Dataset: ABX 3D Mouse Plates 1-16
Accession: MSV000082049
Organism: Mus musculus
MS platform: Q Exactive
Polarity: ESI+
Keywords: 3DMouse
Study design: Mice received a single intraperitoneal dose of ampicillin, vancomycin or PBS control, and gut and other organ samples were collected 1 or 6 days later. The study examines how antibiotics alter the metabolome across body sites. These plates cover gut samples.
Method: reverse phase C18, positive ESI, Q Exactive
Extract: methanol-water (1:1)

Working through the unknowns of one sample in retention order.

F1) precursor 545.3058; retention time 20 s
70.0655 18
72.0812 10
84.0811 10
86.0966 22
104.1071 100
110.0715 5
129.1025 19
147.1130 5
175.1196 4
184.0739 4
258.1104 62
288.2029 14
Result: By mass alone: 129.1025 C6H13N2O+, 110.0715 C5H8N3+, 104.1071 C5H14NO+, 86.0966 C5H12N+, 84.0811 C5H10N+, 72.0812 C4H10N+, 70.0655 C4H8N+. Commonly read as 104.1071 (choline), 70.0655 (proline immonium), though other structures fit.

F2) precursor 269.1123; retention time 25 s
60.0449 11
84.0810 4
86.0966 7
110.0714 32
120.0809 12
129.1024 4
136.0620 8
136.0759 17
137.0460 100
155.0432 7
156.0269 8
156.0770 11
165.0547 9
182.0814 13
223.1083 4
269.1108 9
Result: Best ion formula, uncertain: C12H17N2O5+.

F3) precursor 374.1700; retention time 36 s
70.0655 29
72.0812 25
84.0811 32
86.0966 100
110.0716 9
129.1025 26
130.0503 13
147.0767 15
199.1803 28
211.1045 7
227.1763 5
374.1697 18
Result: By mass alone: 147.0767 C5H11N2O3+, 130.0503 C5H8NO3+, 129.1025 C6H13N2O+, 110.0716 C5H8N3+, 86.0966 C5H12N+, 84.0811 C5H10N+, 72.0812 C4H10N+, 70.0655 C4H8N+. Commonly read as 86.0966 (leucine or isoleucine immonium), 84.0811 (lysine or pipecolate immonium), 70.0655 (proline immonium), though other structures fit.

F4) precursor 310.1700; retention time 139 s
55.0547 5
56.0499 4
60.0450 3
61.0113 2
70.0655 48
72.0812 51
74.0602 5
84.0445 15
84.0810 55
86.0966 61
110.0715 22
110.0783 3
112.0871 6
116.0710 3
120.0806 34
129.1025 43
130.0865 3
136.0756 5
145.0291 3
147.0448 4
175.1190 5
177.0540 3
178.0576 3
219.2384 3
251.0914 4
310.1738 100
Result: By mass alone: 129.1025 C6H13N2O+, 116.0710 C5H10NO2+, 112.0871 C5H10N3+, 110.0715 C5H8N3+, 86.0966 C5H12N+, 84.0810 C5H10N+, 84.0445 C4H6NO+, 74.0602 C3H8NO+, 72.0812 C4H10N+, 70.0655 C4H8N+, 60.0450 C2H6NO+, 56.0499 C3H6N+, 55.0547 C4H7+. Commonly read as 110.0715 (histidine immonium), 86.0966 (leucine or isoleucine immonium), 84.0810 (lysine or pipecolate immonium), though other structures fit.

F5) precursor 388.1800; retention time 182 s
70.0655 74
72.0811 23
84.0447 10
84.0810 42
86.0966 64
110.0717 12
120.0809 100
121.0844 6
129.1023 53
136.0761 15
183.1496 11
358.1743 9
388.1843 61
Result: By mass alone: 136.0761 C8H10NO+, 129.1023 C6H13N2O+, 120.0809 C8H10N+, 110.0717 C5H8N3+, 86.0966 C5H12N+, 84.0810 C5H10N+, 84.0447 C4H6NO+, 72.0811 C4H10N+, 70.0655 C4H8N+. Commonly read as 136.0761 (tyrosine immonium), 120.0809 (phenylalanine immonium), 86.0966 (leucine or isoleucine immonium), though other structures fit. Ranked ion formulas (unconfirmed): C19H26N5O2S+ (score 0.19, explains 89%).

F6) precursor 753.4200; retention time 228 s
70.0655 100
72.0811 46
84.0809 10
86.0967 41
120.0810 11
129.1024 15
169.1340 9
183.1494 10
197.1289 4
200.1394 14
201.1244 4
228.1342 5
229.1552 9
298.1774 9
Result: By mass alone: 169.1340 C9H17N2O+, 129.1024 C6H13N2O+, 120.0810 C8H10N+, 86.0967 C5H12N+, 84.0809 C5H10N+, 72.0811 C4H10N+, 70.0655 C4H8N+. Commonly read as 86.0967 (leucine or isoleucine immonium), 70.0655 (proline immonium), though other structures fit.

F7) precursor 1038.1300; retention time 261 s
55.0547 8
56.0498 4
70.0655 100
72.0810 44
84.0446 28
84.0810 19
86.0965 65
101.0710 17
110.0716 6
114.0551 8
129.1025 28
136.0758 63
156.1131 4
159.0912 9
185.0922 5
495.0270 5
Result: By mass alone: 159.0912 C10H11N2+, 136.0758 C8H10NO+, 129.1025 C6H13N2O+, 114.0551 C5H8NO2+, 110.0716 C5H8N3+, 101.0710 C4H9N2O+, 86.0965 C5H12N+, 84.0810 C5H10N+, 84.0446 C4H6NO+, 72.0810 C4H10N+, 70.0655 C4H8N+, 55.0547 C4H7+. Commonly read as 136.0758 (tyrosine immonium), 86.0965 (leucine or isoleucine immonium), 84.0810 (lysine or pipecolate immonium), though other structures fit.
